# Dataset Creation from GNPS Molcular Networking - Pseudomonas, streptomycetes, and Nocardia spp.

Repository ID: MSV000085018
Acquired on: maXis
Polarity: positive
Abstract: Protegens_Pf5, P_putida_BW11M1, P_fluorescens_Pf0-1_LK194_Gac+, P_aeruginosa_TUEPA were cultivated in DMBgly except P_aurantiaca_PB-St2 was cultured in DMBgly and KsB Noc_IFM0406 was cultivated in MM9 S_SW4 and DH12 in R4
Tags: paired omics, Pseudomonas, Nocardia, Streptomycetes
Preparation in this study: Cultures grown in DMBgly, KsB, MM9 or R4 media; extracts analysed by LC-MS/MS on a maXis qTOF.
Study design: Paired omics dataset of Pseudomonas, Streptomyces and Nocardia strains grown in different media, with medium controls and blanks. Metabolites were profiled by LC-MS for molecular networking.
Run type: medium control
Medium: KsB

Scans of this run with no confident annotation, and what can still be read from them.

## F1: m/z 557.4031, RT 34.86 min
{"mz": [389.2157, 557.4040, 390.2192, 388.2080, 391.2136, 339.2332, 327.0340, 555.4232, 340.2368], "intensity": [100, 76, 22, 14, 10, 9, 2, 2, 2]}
Ion formula probably C30H62NaO3S2+.
Peak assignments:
- 557.4040 = C30H62NaO3S2+ precursor
- 389.2157 = C18H38NaO3S2+
- 339.2332 = C18H36NaO2S+
Possible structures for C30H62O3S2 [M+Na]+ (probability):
- 0.13 CCCCCCCCCCCCSCCOCCOCCS(=O)CCCCCCCCCCCC (in silico)
- 0.87 something else

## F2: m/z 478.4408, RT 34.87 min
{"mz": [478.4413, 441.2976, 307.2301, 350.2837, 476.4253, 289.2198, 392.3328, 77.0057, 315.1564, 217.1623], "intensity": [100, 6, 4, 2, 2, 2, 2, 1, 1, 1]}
No confident match or formula.

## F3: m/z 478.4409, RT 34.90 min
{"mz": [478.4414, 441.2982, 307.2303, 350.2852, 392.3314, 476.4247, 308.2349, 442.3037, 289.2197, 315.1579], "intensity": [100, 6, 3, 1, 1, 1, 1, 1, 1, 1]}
Not annotated.

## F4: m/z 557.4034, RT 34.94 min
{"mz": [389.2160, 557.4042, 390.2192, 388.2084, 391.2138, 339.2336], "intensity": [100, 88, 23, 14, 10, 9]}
Ion formula probably C30H62NaO3S2+.
Peak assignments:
- 557.4042 = C30H62NaO3S2+ precursor
- 389.2160 = C18H38NaO3S2+
- 339.2336 = C18H36NaO2S+
Possible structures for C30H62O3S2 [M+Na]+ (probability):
- 0.13 CCCCCCCCCCCCSCCOCCOCCS(=O)CCCCCCCCCCCC (in silico)
- 0.87 something else

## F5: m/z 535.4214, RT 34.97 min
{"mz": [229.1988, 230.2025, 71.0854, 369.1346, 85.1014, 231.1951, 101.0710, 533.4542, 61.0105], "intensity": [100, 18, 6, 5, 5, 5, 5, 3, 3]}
By mass alone: 85.1014 C6H13+, 71.0854 C5H11+.

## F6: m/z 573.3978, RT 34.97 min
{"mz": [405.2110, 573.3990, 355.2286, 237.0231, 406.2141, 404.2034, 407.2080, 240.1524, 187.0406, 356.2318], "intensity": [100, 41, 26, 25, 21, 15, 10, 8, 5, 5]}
Ion formula probably C30H62NaO4S2+.
Peak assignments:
- 573.3990 = C30H62NaO4S2+ precursor
- 405.2110 = C18H38NaO4S2+
- 355.2286 = C18H36NaO3S+
- 187.0406 = C6H12NaO3S+

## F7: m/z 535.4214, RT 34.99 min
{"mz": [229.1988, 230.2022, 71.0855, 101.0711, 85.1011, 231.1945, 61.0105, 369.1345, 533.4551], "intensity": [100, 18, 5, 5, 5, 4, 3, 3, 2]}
By mass alone: 101.0711 C4H9N2O+, 85.1011 C6H13+, 71.0855 C5H11+.

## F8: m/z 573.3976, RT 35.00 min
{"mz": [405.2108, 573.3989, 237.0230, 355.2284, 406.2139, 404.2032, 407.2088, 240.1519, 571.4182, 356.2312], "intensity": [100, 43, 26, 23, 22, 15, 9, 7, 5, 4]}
Ion formula probably C30H62NaO4S2+.
Peak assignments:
- 573.3989 = C30H62NaO4S2+ precursor
- 405.2108 = C18H38NaO4S2+
- 355.2284 = C18H36NaO3S+

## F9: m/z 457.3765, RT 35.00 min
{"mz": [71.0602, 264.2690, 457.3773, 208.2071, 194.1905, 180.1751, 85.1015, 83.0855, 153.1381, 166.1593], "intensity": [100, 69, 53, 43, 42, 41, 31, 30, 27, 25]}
By mass alone: 166.1593 C11H20N+, 85.1015 C6H13+, 83.0855 C6H11+, 71.0602 C3H7N2+. Ranked ion formulas (unconfirmed): C29H49N2O2+, score 0.10.

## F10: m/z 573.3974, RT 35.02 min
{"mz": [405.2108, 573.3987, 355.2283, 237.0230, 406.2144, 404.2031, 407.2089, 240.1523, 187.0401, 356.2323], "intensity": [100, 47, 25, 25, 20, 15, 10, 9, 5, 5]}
Ion formula probably C30H62NaO4S2+.
Peak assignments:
- 573.3987 = C30H62NaO4S2+ precursor
- 405.2108 = C18H38NaO4S2+
- 355.2283 = C18H36NaO3S+

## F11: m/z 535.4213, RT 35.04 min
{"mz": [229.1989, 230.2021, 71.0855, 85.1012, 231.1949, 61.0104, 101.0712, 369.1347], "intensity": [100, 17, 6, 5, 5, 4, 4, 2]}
By mass alone: 85.1012 C6H13+, 71.0855 C5H11+.

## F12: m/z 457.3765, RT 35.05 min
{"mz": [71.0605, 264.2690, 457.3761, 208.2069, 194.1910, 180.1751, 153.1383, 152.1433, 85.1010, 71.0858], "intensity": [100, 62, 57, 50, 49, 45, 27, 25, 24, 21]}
By mass alone: 153.1383 C9H17N2+, 152.1433 C10H18N+, 85.1010 C6H13+, 71.0858 C5H11+, 71.0605 C3H7N2+. Ranked ion formulas (unconfirmed): C29H49N2O2+, score 0.19.

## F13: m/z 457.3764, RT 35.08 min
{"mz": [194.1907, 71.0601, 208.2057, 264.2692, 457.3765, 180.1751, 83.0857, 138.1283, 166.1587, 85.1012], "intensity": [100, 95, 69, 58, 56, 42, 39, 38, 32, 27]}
By mass alone: 166.1587 C11H20N+, 138.1283 C9H16N+, 85.1012 C6H13+, 83.0857 C6H11+, 71.0601 C3H7N2+.

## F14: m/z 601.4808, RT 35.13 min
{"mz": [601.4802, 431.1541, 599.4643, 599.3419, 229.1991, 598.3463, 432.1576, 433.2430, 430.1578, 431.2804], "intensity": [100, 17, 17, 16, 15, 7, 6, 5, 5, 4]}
No confident match or formula.

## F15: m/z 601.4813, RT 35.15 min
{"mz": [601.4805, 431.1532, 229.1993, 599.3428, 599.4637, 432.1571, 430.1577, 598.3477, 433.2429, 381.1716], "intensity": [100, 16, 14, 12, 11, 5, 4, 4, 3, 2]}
No annotation.

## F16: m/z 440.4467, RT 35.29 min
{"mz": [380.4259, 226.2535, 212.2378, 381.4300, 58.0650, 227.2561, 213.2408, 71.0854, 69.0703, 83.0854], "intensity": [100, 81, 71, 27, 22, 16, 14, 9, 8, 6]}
Likely formula C28H57NO2 ([M+H]+, ion C28H58NO2+).
Peak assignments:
- 380.4259 = C26H54N+ loss of C2H4O2
- 226.2535 = C15H32N+
- 212.2378 = C14H30N+
- 83.0854 = C6H11+
- 71.0854 = C5H11+
- 69.0703 = C5H9+
- 58.0650 = C3H8N+

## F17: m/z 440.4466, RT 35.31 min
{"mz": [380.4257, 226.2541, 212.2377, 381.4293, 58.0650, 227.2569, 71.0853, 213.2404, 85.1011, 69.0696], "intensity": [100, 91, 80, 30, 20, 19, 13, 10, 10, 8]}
Likely formula C28H57NO2 ([M+H]+, ion C28H58NO2+).
Peak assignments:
- 380.4257 = C26H54N+ loss of C2H4O2
- 226.2541 = C15H32N+
- 212.2377 = C14H30N+
- 85.1011 = C6H13+
- 71.0853 = C5H11+
- 69.0696 = C5H9+
- 58.0650 = C3H8N+

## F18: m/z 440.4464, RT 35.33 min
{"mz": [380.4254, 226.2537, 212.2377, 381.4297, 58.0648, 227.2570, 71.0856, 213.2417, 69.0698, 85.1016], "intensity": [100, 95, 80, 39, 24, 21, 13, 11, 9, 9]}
Likely formula C28H57NO2 ([M+H]+, ion C28H58NO2+).
Peak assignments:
- 380.4254 = C26H54N+ loss of C2H4O2
- 226.2537 = C15H32N+
- 212.2377 = C14H30N+
- 85.1016 = C6H13+
- 71.0856 = C5H11+
- 69.0698 = C5H9+
- 58.0648 = C3H8N+

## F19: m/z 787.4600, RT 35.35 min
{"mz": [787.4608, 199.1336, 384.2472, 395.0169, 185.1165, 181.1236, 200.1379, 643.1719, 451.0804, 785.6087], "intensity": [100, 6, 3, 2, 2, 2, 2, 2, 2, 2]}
[M+Na]+ of C42H68O12; probably Dinactin, CCC1CC2CCC(O2)C(C)C(=O)OC(CC)CC2CCC(O2)C(C)C(=O)OC(C)CC2CCC(O2)C(C)C(=O)OC(C)CC2CCC(O2)C(C)C(=O)O1 or a near isomer.

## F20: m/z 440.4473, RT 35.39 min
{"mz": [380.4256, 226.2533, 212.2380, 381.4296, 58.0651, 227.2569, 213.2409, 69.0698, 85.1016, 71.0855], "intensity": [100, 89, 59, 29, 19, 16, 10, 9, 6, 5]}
Likely formula C28H57NO2 ([M+H]+, ion C28H58NO2+).
Peak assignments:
- 380.4256 = C26H54N+ loss of C2H4O2
- 226.2533 = C15H32N+
- 212.2380 = C14H30N+
- 85.1016 = C6H13+
- 71.0855 = C5H11+
- 69.0698 = C5H9+
- 58.0651 = C3H8N+

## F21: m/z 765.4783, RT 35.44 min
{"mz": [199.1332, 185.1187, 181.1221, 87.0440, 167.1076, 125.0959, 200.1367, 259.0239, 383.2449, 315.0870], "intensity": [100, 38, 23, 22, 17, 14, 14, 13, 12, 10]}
Tentatively Dinactin, CCC1CC2CCC(O2)C(C)C(=O)OC(C)CC2CCC(O2)C(C)C(=O)OC(CC)CC2CCC(O2)C(C)C(=O)OC(C)CC2CCC(O2)C(C)C(=O)O1 (C42H68O12, [M+H]+). Class: Macrolides and analogues.
Peak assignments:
- 383.2449 = C21H35O6+
- 315.0870 = C17H15O6+
- 259.0239 = C13H7O6+
- 199.1332 = C11H19O3+
- 181.1221 = C11H17O2+
- 167.1076 = C10H15O2+
- 125.0959 = C8H13O+
- 87.0440 = C4H7O2+
Possible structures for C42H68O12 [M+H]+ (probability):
- 0.70 Dinactin, CCC1CC2CCC(O2)C(C)C(=O)OC(C)CC2CCC(O2)C(C)C(=O)OC(CC)CC2CCC(O2)C(C)C(=O)OC(C)CC2CCC(O2)C(C)C(=O)O1
- 0.30 something else

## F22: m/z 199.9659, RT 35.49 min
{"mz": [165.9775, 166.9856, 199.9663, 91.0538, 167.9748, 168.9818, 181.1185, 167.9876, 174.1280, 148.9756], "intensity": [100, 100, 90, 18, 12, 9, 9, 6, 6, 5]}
Likely formula C7H5NS3 ([M+H]+, ion C7H6NS3+). This spectrum alone may not be enough to confirm it.
Peak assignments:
- 199.9663 = C7H6NS3+ precursor
- 166.9856 = C7H5NS2+•
- 165.9775 = C7H4NS2+ loss of H2S
Possible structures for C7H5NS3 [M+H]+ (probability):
- 0.27 2-(disulfanyl)-1,3-benzothiazole, SSc1nc2ccccc2s1
- 0.73 something else

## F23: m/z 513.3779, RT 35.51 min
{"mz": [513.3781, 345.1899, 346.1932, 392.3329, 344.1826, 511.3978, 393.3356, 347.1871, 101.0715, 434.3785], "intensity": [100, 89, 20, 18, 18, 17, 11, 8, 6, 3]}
By mass alone: 101.0715 C4H9N2O+. Ranked ion formulas (unconfirmed): C29H53O7+, score 0.23.

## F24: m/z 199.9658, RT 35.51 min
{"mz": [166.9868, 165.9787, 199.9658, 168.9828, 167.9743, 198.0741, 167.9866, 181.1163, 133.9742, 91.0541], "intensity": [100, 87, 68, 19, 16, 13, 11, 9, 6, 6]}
Likely formula C7H5NS3 ([M+H]+, ion C7H6NS3+). This spectrum alone may not be enough to confirm it.
Peak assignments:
- 199.9658 = C7H6NS3+ precursor
- 166.9868 = C7H5NS2+•
- 165.9787 = C7H4NS2+ loss of H2S
Possible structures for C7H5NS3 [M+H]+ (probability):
- 0.27 2-(disulfanyl)-1,3-benzothiazole, SSc1nc2ccccc2s1
- 0.73 something else

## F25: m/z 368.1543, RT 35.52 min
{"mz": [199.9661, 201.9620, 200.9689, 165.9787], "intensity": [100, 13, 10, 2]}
Ion formula probably C19H30NS3+. Much of the strong signal is not assigned to this ion.

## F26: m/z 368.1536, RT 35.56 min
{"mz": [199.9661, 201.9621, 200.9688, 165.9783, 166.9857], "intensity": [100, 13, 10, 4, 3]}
Ion formula probably C19H30NS3+. Much of the strong signal is not assigned to this ion.

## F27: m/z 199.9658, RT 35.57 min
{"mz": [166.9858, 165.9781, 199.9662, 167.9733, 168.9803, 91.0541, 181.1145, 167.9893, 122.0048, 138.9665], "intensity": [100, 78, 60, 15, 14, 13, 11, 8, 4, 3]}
Likely formula C7H5NS3 ([M+H]+, ion C7H6NS3+). This spectrum alone may not be enough to confirm it.
Peak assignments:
- 199.9662 = C7H6NS3+ precursor
- 166.9858 = C7H5NS2+•
- 165.9781 = C7H4NS2+ loss of H2S
Possible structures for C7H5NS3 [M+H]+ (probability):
- 0.27 2-(disulfanyl)-1,3-benzothiazole, SSc1nc2ccccc2s1
- 0.73 something else

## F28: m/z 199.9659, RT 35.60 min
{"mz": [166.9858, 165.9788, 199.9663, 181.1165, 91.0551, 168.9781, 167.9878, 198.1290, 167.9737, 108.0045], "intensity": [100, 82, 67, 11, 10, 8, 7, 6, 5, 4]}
Likely formula C7H5NS3 ([M+H]+, ion C7H6NS3+). This spectrum alone may not be enough to confirm it.
Peak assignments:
- 199.9663 = C7H6NS3+ precursor
- 166.9858 = C7H5NS2+•
- 165.9788 = C7H4NS2+ loss of H2S
Possible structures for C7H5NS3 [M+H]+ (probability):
- 0.27 2-(disulfanyl)-1,3-benzothiazole, SSc1nc2ccccc2s1
- 0.73 something else

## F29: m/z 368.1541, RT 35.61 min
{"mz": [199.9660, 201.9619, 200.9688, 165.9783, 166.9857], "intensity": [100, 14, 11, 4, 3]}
Ion formula probably C19H30NS3+. Much of the strong signal is not assigned to this ion.

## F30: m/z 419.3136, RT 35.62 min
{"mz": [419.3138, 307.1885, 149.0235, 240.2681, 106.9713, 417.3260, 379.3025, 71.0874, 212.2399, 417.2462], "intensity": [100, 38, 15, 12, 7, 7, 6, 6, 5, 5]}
Ion formula probably C24H44NaO4+.

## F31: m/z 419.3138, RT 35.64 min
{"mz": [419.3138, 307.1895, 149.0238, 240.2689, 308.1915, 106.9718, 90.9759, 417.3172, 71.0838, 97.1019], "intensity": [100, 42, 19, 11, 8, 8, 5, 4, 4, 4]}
Composition C24H44NaO4+; not identified further. A better scan would help confirm this.

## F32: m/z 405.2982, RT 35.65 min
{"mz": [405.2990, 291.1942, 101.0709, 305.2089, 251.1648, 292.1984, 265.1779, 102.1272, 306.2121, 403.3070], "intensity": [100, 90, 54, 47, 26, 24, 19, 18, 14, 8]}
By mass alone: 102.1272 C6H16N+, 101.0709 C4H9N2O+.

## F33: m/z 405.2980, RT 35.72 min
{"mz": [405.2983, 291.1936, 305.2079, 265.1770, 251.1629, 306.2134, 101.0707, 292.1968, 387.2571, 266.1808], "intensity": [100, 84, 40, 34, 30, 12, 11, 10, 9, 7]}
By mass alone: 101.0707 C4H9N2O+.

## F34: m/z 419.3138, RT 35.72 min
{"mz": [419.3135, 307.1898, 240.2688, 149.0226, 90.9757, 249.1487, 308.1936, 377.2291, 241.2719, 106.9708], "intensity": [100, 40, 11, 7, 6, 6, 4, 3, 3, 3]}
Likely formula C24H44O4 ([M+Na]+, ion C24H44NaO4+). A better scan would help confirm this.
Peak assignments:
- 419.3135 = C24H44NaO4+ precursor
- 307.1898 = C16H28NaO4+
Possible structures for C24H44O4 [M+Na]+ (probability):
- 0.16 bis(2-ethylhexyl) cyclohexane-1,2-dicarboxylate, CCCCC(CC)COC(=O)C1CCCCC1C(=O)OCC(CC)CCCC
- 0.11 bis(2-ethylhexyl) cyclohexane-1,4-dicarboxylate, CCCCC(CC)COC(=O)C1CCC(C(=O)OCC(CC)CCCC)CC1
- 0.04 2-O-(2-ethylhexyl) 1-O-octyl cyclohexane-1,2-dicarboxylate, CCCCCCCCOC(=O)C1CCCCC1C(=O)OCC(CC)CCCC
- 0.69 something else
